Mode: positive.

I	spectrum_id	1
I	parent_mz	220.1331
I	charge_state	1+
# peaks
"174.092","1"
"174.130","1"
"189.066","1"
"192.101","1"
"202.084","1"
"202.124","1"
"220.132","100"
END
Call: Ion formula C13H18NO2+; adduct and structure open. A better scan would help confirm this. Retention 1.4 min.

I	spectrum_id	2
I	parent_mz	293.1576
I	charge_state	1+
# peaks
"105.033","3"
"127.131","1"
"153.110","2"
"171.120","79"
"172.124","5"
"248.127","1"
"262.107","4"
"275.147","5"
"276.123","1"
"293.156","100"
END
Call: Candidate ion formulas, none certain: C12H22N4NaO3+ (score 0.09, explains 65%). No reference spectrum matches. Retention 3.4 min.

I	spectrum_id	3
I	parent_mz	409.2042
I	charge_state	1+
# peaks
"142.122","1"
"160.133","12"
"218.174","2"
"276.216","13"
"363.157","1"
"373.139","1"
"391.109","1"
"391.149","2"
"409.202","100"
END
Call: Ion formula C16H34NaO10+; adduct and structure open. Another ion of the same compound would help confirm this. Retention 2.5 min.

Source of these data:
Source given for the study: environmental samples
Instrument: LTQ Orbitrap Elite
Preparation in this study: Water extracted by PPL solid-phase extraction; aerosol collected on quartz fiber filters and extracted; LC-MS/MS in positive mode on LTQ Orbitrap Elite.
Sample metadata: method: LC-MS/MS positive mode, LTQ Orbitrap Elite; material: seawater or river water; extract: PPL solid-phase extraction; setting: surf zone; latitude and longitude as deposited: 32.63 N, 117.14 W
Study: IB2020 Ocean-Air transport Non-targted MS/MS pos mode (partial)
